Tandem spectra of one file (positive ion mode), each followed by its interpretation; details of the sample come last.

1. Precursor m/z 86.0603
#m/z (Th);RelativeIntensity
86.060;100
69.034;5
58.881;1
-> Composition C4H8NO+; not identified further. This scan alone may not settle the call. Retention 18.4 min. CE 40.
Annotated peaks: m/z 86.060 C4H8NO+ (precursor); m/z 69.034 C4H5O+ (loss of NH3)

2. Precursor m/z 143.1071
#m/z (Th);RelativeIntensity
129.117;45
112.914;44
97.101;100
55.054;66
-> Likely formula C8H14O2 ([M+H]+, ion C8H15O2+). Retention 18.4 min. CE 40.
Annotated peaks: m/z 97.101 C7H13+ (loss of CH2O2); m/z 55.054 C4H7+ (loss of C4H8O2)
Structure candidates for C8H14O2 [M+H]+, most likely first: Cycloheptanecarboxylic acid, O=C(O)C1CCCCCC1: 30%; 2-propan-2-ylpent-3-enoic acid, CC=CC(C(=O)O)C(C)C: 3%; something else: 67%

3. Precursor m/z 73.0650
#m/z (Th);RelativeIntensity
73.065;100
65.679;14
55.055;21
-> Composition C4H9O+; not identified further. May be an in-source fragment. Retention 18.4 min. CE 40.
Annotated peaks: m/z 73.065 C4H9O+ (precursor); m/z 55.055 C4H7+ (loss of H2O)

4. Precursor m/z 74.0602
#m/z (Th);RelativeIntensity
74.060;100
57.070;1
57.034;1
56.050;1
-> Likely formula C3H7NO ([M+H]+, ion C3H8NO+). Retention 18.4 min. CE 40.
Annotated peaks: m/z 74.060 C3H8NO+ (precursor); m/z 57.034 C3H5O+ (loss of NH3); m/z 56.050 C3H6N+ (loss of H2O)
Structure candidates for C3H7NO [M+H]+, most likely first: Aminoacetone, CC(=O)CN: 31%; something else: 69%

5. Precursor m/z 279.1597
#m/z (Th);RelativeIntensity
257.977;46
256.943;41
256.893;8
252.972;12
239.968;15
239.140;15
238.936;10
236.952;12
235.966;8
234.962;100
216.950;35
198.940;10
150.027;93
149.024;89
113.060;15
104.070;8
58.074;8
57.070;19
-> Composition C16H23O4+; not identified further. Much of the strong signal is not assigned to this ion. Retention 18.4 min. CE 40.

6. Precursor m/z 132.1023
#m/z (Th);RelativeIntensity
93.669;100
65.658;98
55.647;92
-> Composition C6H14NO2+; not identified further. Another ion of the same compound would help confirm this. Much of the strong signal is not assigned to this ion. Retention 18.4 min. CE 40.

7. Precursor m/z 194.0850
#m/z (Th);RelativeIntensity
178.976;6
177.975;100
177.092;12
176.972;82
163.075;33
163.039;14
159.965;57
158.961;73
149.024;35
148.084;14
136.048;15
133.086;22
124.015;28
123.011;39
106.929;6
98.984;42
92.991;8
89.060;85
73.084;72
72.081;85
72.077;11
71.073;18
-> Composition C7H16NO3S+; not identified further. Another ion of the same compound would help confirm this. Much of the strong signal is not assigned to this ion. The spectrum may be mixed. Retention 18.4 min. CE 40.

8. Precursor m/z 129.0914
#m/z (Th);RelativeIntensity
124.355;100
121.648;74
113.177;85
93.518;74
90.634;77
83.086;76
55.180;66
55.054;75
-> Composition C7H13O2+; not identified further. This scan alone may not settle the call. Much of the strong signal is not assigned to this ion. Retention 18.4 min. CE 40.

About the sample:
MS platform: Thermo Q Exactive HF-X Orbitrap
Sample metadata: method: positive ion data-dependent MS/MS; run type: pooled QC; chromatography: HILIC; SeQuant ZIC- pHILIC (150 x 2.1mm,5um); material: Blood (serum)
Dataset: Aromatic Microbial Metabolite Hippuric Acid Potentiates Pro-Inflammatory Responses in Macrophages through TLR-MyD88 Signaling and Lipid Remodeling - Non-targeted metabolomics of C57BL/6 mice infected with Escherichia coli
